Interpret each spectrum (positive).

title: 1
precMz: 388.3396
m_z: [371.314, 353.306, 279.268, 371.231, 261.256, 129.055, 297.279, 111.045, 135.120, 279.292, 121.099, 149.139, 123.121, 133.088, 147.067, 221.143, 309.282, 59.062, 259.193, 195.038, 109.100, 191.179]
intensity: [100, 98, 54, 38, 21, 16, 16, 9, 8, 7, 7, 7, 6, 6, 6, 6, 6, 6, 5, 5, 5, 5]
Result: A weak lead: MG 19:1, C22H42O4, [M+NH4]+. RT 200 s.
Peak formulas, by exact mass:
371.314 C22H43O4+ (NH3 lost)
353.306 C22H41O3+ (H2O + NH3 lost)
297.279 C19H37O2+ (C3H9NO2 lost)
279.268 C19H35O+
261.256 C19H33+
191.179 C14H23+
129.055 C6H9O3+
111.045 C6H7O2+
109.100 C8H13+

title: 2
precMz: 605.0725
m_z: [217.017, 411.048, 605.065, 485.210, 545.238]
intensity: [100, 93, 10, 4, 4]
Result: Formula candidates: C26H21O17+ (score 0.26, explains 64%). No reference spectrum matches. RT 194 s.

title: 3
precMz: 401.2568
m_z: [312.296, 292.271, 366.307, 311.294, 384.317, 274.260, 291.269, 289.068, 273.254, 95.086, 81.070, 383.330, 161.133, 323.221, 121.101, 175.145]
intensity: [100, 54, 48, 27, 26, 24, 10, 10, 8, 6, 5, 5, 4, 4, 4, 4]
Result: Fragments with one fitting formula: 95.086 C7H11+, 81.070 C6H9+. No confident formula. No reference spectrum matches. RT 196 s.

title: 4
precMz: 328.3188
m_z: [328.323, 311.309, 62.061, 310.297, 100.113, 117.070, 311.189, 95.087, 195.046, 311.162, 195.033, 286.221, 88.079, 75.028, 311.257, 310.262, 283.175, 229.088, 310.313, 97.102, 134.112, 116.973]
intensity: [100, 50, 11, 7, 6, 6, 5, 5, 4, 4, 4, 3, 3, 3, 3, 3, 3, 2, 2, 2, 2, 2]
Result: Best ion formula, uncertain: C20H42NO2+. RT 200 s.

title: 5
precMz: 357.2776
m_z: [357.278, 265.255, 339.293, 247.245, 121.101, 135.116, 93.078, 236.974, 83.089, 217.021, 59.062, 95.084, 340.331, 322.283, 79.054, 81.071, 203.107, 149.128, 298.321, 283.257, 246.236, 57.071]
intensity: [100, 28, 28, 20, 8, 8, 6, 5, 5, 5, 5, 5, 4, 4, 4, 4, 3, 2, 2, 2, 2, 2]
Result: Best ion formula, uncertain: C24H37O2+. RT 193 s.

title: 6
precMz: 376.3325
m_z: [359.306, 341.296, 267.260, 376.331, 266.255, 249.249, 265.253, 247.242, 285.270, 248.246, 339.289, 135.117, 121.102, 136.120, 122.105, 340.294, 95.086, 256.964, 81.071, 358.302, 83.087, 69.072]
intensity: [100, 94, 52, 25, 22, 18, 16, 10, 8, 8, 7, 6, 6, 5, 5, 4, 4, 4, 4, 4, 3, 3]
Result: Best ion formula, uncertain: C21H44NO4+. The selected precursor is its M+2 isotope peak. RT 183 s.

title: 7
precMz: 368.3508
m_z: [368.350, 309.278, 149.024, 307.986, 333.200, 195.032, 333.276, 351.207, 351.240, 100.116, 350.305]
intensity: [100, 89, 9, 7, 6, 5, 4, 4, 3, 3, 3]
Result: Losses from the precursor: C3H9N to 309.278. Formula candidates: C23H46NO2+ (score 0.89, explains 41%). If right, neutral C23H45NO2, [M+H]+. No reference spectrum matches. RT 185 s.

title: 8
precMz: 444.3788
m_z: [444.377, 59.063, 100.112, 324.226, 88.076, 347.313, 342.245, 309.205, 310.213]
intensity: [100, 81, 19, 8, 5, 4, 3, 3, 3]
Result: Fragments with one fitting formula: 100.112 C6H14N+, 88.076 C4H10NO+. No confident formula. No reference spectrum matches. RT 189 s.

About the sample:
Organism or sample type: Homo sapiens
Run details: material: cultured liver cells; method: positive mode QTOF; strain: Huh-7
Data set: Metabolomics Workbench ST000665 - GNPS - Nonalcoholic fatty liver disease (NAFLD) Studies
